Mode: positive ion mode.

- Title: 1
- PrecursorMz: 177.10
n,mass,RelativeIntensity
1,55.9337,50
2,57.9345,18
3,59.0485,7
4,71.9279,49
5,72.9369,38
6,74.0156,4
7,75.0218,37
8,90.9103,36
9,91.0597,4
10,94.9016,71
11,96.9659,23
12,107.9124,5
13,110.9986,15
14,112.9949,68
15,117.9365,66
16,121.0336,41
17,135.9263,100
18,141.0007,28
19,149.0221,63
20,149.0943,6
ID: Reads as inorganic or metal-containing ion. This scan alone may not settle the call. Estimated probability 0.78. The spectrum may be mixed. tR 10.5 min.

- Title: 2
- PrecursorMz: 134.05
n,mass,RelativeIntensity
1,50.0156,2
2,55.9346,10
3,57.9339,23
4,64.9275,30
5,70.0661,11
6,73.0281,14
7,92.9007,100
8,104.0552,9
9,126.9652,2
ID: Reads as inorganic or metal-containing ion. This scan alone may not settle the call. Estimated probability 0.78. tR 10.5 min.

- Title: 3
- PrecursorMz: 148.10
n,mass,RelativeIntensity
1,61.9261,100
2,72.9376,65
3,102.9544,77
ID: Reads as inorganic or metal-containing ion. This scan alone may not settle the call. Estimated probability 0.78. tR 10.4 min.

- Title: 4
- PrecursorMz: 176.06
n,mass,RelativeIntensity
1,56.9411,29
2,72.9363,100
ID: Reads as inorganic or metal-containing ion. This scan alone may not settle the call. Estimated probability 0.78. tR 10.8 min.

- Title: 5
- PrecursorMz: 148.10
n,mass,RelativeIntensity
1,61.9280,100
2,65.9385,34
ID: Reads as inorganic or metal-containing ion. This scan alone may not settle the call. Estimated probability 0.78. tR 10.5 min.

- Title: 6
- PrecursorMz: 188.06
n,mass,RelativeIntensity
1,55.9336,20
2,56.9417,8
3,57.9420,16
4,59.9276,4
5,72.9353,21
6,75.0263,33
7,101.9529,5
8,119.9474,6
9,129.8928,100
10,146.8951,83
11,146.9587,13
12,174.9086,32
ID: Reads as inorganic or metal-containing ion. Estimated probability 0.80. tR 10.4 min.

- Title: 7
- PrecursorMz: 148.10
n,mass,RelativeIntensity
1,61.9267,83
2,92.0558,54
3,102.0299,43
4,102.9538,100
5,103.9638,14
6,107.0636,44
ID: Reads as inorganic or metal-containing ion. This scan alone may not settle the call. Estimated probability 0.78. tR 10.7 min.

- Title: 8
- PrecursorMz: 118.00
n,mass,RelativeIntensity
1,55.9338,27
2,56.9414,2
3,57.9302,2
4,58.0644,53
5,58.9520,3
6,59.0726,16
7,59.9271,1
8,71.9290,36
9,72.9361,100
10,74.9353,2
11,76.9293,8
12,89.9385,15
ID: Reads as inorganic or metal-containing ion. Estimated probability 0.80. tR 10.4 min.

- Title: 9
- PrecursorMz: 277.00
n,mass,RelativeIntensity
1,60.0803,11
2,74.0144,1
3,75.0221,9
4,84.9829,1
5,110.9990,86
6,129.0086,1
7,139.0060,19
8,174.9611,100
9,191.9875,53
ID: Unassigned. tR 10.4 min.

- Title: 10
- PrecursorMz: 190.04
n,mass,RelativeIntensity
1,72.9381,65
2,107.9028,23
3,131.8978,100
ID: Reads as inorganic or metal-containing ion. This scan alone may not settle the call. Estimated probability 0.78. tR 10.5 min.

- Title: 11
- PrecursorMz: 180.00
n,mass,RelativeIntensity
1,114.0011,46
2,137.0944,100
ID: Reads as inorganic or metal-containing ion. This scan alone may not settle the call. Estimated probability 0.78. tR 10.5 min.

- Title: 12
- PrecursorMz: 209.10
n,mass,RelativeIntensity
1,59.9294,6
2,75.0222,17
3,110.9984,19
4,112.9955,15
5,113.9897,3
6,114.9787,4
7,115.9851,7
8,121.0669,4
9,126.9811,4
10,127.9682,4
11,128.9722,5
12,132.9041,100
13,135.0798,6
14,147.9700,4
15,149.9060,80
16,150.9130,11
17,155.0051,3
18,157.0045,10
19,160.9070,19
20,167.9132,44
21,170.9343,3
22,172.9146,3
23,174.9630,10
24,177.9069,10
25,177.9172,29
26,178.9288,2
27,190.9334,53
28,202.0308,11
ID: Reads as inorganic or metal-containing ion. Estimated probability 0.80. tR 10.4 min.

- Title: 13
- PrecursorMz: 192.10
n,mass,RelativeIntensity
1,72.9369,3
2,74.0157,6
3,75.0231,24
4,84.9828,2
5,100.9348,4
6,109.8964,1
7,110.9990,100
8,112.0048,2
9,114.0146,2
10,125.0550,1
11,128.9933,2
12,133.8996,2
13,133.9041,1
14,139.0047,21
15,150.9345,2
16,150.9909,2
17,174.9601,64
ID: Reads as inorganic or metal-containing ion. This scan alone may not settle the call. Estimated probability 0.78. tR 10.4 min.

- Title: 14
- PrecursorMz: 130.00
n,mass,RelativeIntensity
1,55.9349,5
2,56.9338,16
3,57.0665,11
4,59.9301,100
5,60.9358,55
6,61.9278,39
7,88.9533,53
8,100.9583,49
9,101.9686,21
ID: Reads as inorganic or metal-containing ion. Estimated probability 0.80. tR 10.5 min.

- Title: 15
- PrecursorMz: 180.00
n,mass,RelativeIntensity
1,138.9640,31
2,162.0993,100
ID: Reads as inorganic or metal-containing ion. This scan alone may not settle the call. Estimated probability 0.78. tR 10.8 min.

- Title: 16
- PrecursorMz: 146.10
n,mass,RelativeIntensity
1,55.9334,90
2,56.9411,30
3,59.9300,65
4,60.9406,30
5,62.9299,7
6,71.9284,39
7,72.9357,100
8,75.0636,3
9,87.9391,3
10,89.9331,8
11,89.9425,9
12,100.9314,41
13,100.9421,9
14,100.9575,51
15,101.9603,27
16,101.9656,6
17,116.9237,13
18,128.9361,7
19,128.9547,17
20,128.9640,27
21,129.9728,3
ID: Reads as inorganic or metal-containing ion. Estimated probability 0.80. tR 10.6 min.

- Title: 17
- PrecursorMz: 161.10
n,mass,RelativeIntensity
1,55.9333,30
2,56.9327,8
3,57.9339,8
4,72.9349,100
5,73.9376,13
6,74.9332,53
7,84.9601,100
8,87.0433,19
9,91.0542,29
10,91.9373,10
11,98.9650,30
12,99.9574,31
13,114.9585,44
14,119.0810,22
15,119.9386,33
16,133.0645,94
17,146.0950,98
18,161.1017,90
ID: Reads as inorganic or metal-containing ion. This scan alone may not settle the call. Estimated probability 0.78. tR 10.6 min.

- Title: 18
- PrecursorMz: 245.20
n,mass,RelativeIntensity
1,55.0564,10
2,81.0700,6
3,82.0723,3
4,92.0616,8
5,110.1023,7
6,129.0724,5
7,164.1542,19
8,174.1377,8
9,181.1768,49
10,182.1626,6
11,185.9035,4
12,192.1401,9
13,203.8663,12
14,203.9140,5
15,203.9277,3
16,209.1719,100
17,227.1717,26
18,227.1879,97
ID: Reads as inorganic or metal-containing ion. This scan alone may not settle the call. Estimated probability 0.78. tR 10.3 min.

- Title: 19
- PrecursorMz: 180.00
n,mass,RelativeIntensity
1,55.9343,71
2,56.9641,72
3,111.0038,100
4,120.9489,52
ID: Reads as inorganic or metal-containing ion. This scan alone may not settle the call. Estimated probability 0.78. tR 10.4 min.

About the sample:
Instrument: ABI Sciex 5600 TripleTOF
This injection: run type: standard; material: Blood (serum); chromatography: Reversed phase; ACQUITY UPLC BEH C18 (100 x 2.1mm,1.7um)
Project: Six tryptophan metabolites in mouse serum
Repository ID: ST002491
